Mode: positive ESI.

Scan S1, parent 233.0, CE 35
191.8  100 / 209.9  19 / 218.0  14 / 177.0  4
Likely inorganic or metal-containing ion. RT 196 s.

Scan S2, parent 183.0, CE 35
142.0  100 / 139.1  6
Likely inorganic or metal-containing ion. RT 188 s.

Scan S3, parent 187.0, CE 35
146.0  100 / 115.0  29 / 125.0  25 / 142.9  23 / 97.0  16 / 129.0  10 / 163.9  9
Likely inorganic or metal-containing ion. RT 179 s.

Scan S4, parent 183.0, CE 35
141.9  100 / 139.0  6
Likely inorganic or metal-containing ion. RT 191 s.

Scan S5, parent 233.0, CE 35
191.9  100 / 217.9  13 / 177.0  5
Likely inorganic or metal-containing ion. RT 209 s.

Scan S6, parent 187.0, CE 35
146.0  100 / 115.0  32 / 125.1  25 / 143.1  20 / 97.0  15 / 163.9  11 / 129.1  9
Likely inorganic or metal-containing ion. This scan alone may not settle the call. RT 185 s.

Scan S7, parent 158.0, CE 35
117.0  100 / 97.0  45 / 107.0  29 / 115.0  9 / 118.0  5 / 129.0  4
Likely inorganic or metal-containing ion. This scan alone may not settle the call. RT 210 s.

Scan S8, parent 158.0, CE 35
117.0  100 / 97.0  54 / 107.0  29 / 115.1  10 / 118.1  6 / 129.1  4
Likely inorganic or metal-containing ion. This scan alone may not settle the call. RT 179 s.

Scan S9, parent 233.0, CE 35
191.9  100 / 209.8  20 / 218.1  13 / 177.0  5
Likely inorganic or metal-containing ion. RT 193 s.

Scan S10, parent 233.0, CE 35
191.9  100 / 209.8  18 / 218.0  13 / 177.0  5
Likely inorganic or metal-containing ion. RT 188 s.

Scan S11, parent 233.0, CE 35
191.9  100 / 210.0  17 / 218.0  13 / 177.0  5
Likely inorganic or metal-containing ion. RT 178 s.

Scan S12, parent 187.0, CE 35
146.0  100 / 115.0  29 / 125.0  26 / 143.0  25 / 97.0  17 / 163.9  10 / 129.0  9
Likely inorganic or metal-containing ion. This scan alone may not settle the call. RT 200 s.

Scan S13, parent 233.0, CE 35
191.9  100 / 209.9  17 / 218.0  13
Likely inorganic or metal-containing ion. This scan alone may not settle the call. RT 185 s.

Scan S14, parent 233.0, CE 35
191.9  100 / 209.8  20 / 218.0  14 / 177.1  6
Likely inorganic or metal-containing ion. RT 180 s.

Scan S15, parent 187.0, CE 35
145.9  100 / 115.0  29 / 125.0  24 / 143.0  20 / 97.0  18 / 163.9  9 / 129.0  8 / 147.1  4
Likely inorganic or metal-containing ion. This scan alone may not settle the call. RT 205 s.

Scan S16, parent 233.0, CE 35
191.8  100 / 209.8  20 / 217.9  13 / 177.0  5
Likely inorganic or metal-containing ion. RT 201 s.

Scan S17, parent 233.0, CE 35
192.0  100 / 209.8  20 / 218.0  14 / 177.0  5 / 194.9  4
Likely inorganic or metal-containing ion. RT 183 s.

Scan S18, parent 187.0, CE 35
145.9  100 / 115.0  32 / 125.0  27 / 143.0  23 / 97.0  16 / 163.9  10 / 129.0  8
Likely inorganic or metal-containing ion. This scan alone may not settle the call. RT 182 s.

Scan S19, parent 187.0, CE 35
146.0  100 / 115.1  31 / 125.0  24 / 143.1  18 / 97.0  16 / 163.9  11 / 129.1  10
Likely inorganic or metal-containing ion. This scan alone may not settle the call. RT 203 s.

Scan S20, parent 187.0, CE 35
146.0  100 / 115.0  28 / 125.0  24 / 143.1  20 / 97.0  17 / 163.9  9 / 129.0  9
Likely inorganic or metal-containing ion. This scan alone may not settle the call. RT 198 s.

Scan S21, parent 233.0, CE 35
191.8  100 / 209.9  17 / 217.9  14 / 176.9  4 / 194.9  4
Likely inorganic or metal-containing ion. This scan alone may not settle the call. RT 198 s.

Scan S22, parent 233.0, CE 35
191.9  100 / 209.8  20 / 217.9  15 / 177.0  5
Likely inorganic or metal-containing ion. This scan alone may not settle the call. RT 203 s.

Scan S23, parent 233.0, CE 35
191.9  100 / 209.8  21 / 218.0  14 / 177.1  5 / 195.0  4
Likely inorganic or metal-containing ion. RT 190 s.

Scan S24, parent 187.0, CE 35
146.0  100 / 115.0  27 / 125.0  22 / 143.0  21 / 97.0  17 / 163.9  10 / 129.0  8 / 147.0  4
Likely inorganic or metal-containing ion. This scan alone may not settle the call. RT 189 s.

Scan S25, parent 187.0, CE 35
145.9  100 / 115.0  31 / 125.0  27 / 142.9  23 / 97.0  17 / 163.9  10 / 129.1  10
Likely inorganic or metal-containing ion. This scan alone may not settle the call. RT 192 s.

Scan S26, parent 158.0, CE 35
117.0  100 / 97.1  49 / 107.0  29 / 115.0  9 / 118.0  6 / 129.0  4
Likely inorganic or metal-containing ion. This scan alone may not settle the call. RT 182 s.

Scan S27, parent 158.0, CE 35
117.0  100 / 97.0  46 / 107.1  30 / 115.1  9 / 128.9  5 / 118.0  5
Likely inorganic or metal-containing ion. This scan alone may not settle the call. RT 184 s.

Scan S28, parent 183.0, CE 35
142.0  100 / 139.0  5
Likely inorganic or metal-containing ion. RT 186 s.

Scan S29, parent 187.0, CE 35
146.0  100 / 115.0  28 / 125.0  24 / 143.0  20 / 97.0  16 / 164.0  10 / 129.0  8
Likely inorganic or metal-containing ion. This scan alone may not settle the call. RT 195 s.

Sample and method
Listed for the study as a whole: Physcomitrium patens, blank sample
Instrument: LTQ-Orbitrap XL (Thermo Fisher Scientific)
Sample: organism: Physcomitrium patens; tissue: gametophore; strain: Gransden
Project: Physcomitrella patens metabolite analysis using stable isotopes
